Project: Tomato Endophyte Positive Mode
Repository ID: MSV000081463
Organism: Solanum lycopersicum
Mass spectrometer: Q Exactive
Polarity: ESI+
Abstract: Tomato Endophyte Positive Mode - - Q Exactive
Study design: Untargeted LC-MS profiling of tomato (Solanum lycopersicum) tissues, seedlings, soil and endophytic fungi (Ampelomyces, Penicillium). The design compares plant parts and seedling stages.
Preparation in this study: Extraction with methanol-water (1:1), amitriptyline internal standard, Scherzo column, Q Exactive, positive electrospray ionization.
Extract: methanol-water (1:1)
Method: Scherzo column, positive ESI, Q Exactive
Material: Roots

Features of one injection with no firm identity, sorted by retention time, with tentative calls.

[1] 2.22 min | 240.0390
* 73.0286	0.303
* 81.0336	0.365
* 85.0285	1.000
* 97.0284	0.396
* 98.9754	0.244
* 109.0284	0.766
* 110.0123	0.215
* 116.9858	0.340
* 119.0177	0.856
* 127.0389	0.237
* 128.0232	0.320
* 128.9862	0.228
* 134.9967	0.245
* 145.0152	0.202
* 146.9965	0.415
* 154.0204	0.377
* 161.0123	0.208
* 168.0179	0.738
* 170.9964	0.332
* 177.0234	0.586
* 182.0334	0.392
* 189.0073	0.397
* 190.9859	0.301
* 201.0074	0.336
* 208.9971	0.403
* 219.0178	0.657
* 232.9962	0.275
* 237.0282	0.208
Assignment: Likely calcium adduct ion: CaC6H13N2O4Na+. (p = 0.69)

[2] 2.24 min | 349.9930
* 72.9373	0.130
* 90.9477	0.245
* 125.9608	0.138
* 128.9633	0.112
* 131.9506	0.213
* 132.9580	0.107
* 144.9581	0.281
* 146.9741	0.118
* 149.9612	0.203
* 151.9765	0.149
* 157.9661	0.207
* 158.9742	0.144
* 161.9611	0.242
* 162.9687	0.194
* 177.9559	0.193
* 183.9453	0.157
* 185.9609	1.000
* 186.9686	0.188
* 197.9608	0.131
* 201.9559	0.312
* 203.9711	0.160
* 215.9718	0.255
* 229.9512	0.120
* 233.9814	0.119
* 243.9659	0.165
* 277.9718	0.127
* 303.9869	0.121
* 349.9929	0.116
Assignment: Likely inorganic or metal-containing ion. (p = 0.80)

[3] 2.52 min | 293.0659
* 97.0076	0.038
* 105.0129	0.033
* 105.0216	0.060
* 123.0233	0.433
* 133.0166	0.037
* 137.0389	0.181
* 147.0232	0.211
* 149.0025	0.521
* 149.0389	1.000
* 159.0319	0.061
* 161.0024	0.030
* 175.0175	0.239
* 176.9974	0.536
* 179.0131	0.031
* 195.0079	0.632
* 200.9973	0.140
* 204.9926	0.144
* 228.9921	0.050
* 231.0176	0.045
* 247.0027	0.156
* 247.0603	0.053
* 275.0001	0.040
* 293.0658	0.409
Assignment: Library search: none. Ranked ion formulas (unconfirmed): C6H19N2O7P2+ (score 0.12, explains 78%).

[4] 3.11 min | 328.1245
* 82.0653	0.039
* 84.0809	0.098 = C5H10N+
* 142.1226	0.132 = C8H16NO+ (loss of C4H2N4O5)
* 166.0724	1.000 = C6H8N5O+ (loss of C6H10O5)
* 167.0564	0.122 = C6H7N4O2+ (loss of C6H11NO4)
* 270.1230	0.046
Assignment: Best ion formula, uncertain: C12H18N5O6+. (p = 0.86)

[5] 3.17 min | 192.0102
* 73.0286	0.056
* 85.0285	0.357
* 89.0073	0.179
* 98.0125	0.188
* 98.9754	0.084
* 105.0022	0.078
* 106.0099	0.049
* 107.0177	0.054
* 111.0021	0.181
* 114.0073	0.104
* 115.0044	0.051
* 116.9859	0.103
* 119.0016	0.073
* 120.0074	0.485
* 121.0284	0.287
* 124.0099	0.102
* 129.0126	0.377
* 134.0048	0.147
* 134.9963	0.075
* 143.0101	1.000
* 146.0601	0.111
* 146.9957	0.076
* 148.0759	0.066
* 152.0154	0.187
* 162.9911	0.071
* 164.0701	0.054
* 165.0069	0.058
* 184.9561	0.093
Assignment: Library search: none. No formula scored well.

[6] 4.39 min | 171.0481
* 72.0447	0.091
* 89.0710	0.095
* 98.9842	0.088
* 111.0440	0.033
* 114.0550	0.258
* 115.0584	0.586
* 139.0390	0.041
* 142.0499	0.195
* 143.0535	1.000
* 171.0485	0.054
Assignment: Ion formula C7H8NO4+; adduct and structure open. What was isolated is the M+1 isotope of that ion.

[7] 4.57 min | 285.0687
* 120.9661	0.065
* 122.9704	0.029
* 123.0529	0.221 = C4H8N2NaO+ (loss of C5H6O6)
* 124.0368	0.025 = C4H7NNaO2+ (loss of C5H7NO5)
* 151.0479	0.207 = C5H8N2NaO2+ (loss of C4H6O5)
* 151.0752	0.022 = C9H11O2+ (loss of H3N2NaO5)
* 152.0318	0.167 = C5H7NNaO3+ (loss of C4H7NO4)
* 157.0105	0.052 = C4H6NaO5+ (loss of C5H8N2O2)
* 169.0584	0.271 = C5H10N2NaO3+ (loss of C4H4O4)
* 172.9529	0.015
* 176.9726	0.043
* 187.0462	0.018
* 194.0423	0.091 = C7H9NNaO4+ (loss of C2H5NO3)
* 200.9742	0.078
* 211.0693	0.026 = C7H12N2NaO4+ (loss of C2H2O3)
* 212.9736	0.021
* 226.9894	0.063
* 227.7649	0.014
* 239.0630	0.067 = C8H12N2NaO5+ (loss of CH2O2)
* 240.0473	0.029 = C8H11NNaO6+ (loss of CH3NO)
* 246.9127	0.013
* 250.0329	0.017
* 254.9840	0.055
* 266.9836	0.014
* 267.0127	0.014
* 268.0428	0.214 = C9H11NNaO7+ (loss of NH3)
* 274.9058	0.018
* 285.0686	1.000 = precursor
Assignment: C9H14N2NaO7+; most likely C9H14N2O7 as [M+Na]+. No structure assigned. (p = 0.85).
Possible structures for C9H14N2O7 [M+Na]+ (probability): NC(=O)CCC(NC(=O)CC(O)C(=O)O)C(=O)O (in silico): 0.22; other: 0.78

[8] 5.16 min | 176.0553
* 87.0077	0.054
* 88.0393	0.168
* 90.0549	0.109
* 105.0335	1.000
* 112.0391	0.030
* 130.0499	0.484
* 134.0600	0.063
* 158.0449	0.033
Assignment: C6H10NO5+; most likely C6H9NO5 as [M+H]+. No structure assigned.

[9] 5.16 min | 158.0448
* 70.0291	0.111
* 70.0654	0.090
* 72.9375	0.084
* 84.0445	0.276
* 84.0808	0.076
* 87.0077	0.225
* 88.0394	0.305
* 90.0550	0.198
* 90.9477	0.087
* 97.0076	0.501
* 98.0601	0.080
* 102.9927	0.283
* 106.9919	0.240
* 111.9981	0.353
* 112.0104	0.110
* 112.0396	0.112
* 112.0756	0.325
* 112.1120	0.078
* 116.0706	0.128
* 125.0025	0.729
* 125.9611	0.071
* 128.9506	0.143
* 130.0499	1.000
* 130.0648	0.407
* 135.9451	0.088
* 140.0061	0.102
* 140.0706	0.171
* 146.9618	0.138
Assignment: Ion formula C6H8NO4+; adduct and structure open. Much of the strong signal is not assigned to this ion.

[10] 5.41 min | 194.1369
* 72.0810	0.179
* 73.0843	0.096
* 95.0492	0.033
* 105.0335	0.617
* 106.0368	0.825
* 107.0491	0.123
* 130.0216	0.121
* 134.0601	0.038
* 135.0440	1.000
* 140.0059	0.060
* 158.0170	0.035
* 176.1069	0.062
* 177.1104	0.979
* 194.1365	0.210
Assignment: Ion formula C11H17N2O+; adduct and structure open. What was isolated is the M+1 isotope of that ion.

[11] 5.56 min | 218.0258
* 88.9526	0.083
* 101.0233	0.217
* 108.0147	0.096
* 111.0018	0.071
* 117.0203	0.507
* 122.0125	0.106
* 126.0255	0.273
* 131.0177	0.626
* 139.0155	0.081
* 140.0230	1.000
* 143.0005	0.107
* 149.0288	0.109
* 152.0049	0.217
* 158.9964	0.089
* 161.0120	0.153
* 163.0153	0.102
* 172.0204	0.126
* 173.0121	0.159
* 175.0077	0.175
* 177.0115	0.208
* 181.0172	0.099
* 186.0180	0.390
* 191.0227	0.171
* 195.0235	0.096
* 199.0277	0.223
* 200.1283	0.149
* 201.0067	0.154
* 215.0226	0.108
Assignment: Likely calcium adduct ion: CaC7H13NO2Cl+. (p = 0.52)

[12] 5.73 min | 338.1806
* 113.0597	1.000 = C6H9O2+
* 125.8946	0.051
* 131.0704	0.990 = C6H11O3+
* 176.0705	0.333 = C10H10NO2+ (loss of C4H18O6)
* 214.9741	0.061
* 281.0310	0.061
* 338.1796	0.070 = precursor
Assignment: Ion formula C14H28NO8+; adduct and structure open. A better scan would help confirm this. (p = 0.91)

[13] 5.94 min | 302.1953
* 81.0699	0.083 = C6H9+
* 84.0808	0.201 = C5H10N+
* 102.0913	1.000 = C5H12NO+
* 123.1167	0.227 = C9H15+ (loss of C6H13NO5)
* 128.1072	0.040 = C7H14NO+ (loss of C8H14O4)
* 181.0319	0.051
* 302.1955	0.515 = precursor
Assignment: Tentatively CC1(C)CC(OC(=O)CCC(=O)O)CC(C)(C)N1CCO (C15H27NO5, [M+H]+). (p = 0.64).
Possible structures for C15H27NO5 [M+H]+ (probability): CC1(C)CC(OC(=O)CCC(=O)O)CC(C)(C)N1CCO: 0.64; CC1(C)CC(O)CC(C)(C)N1CCOC(=O)CCC(=O)O: 0.05; CCON1C(C)(C)CC(OC(=O)CCC(=O)O)CC1(C)C: 0.04; CC(O)N1C(C)(C)CC(OC(=O)CCC(=O)O)CC1(C)C: 0.03; other: 0.24

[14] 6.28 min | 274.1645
* 84.0809	1.000 = C5H10N+ (loss of C8H14O5)
* 144.1019	0.458 = C7H14NO2+ (loss of C6H10O3)
* 212.1644	0.098 = C12H22NO2+ (loss of CH2O3)
* 274.1646	0.601 = precursor
Assignment: Best ion formula, uncertain: C13H24NO5+. (p = 0.62)

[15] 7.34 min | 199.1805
* 72.0810	0.060 = C4H10N+ (loss of C7H13NO)
* 74.0967	0.144 = C4H12N+ (loss of C7H11NO)
* 83.0493	0.553 = C5H7O+ (loss of C6H16N2)
* 84.0809	0.039
* 86.0965	1.000 = C5H12N+ (loss of C6H11NO)
* 100.0757	0.034
* 100.1120	0.108 = C6H14N+ (loss of C5H9NO)
* 114.0913	0.046 = C6H12NO+ (loss of C5H11N)
* 126.0911	0.039
* 168.1384	0.642 = C10H18NO+ (loss of CH5N)
* 176.9807	0.034
* 199.1804	0.436 = precursor
Assignment: C11H23N2O+; most likely C11H22N2O as [M+H]+. No structure assigned. (p = 0.84)

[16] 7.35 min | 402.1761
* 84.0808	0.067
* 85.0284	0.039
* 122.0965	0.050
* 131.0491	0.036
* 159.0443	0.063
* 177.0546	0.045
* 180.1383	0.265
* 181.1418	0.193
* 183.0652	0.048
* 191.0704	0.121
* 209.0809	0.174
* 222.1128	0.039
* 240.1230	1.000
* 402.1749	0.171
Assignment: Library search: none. Ranked ion formulas (unconfirmed): C18H28NO9+ (score 0.74, explains 89%). If C18H28NO9+: peaks explained: 240.1230 C12H18NO4+, 209.0809 C11H13O4+, 191.0704 C11H11O3+, 183.0652 C9H11O4+, 180.1383 C11H18NO+, 177.0546 C10H9O3+, 159.0443 C10H7O2+. Neutral losses: C6H10O5 to 240.1230.

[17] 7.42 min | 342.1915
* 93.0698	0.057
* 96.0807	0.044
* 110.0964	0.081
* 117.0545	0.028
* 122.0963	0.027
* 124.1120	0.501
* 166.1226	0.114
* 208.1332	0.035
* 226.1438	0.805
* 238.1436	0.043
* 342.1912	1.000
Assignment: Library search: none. Ranked ion formulas (unconfirmed): C17H28NO6+ (score 0.83, explains 100%). If C17H28NO6+: fragments: 238.1436 C13H20NO3+, 226.1438 C12H20NO3+, 208.1332 C12H18NO2+, 166.1226 C10H16NO+, 93.0698 C7H9+.

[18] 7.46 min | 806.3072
* 71.0494	0.031
* 85.0285	0.048 = C4H5O2+
* 117.0334	0.065 = C8H5O+
* 125.0596	0.044 = C7H9O2+
* 142.0862	0.101 = C7H12NO2+
* 145.0283	0.344 = C9H5O2+
* 160.0968	0.053 = C7H14NO3+
* 177.0545	1.000 = C10H9O3+
* 321.0965	0.036
* 339.1072	0.046 = C16H19O8+
Assignment: Best ion formula, uncertain: C35H52NO20+. (p = 0.77)

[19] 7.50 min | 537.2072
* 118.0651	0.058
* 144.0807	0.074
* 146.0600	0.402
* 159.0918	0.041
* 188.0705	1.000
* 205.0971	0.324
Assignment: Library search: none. Ranked ion formulas (unconfirmed): C25H33N2O11+ (score 0.36, explains 100%). By mass alone: 144.0807 C10H10N+, 118.0651 C8H8N+.
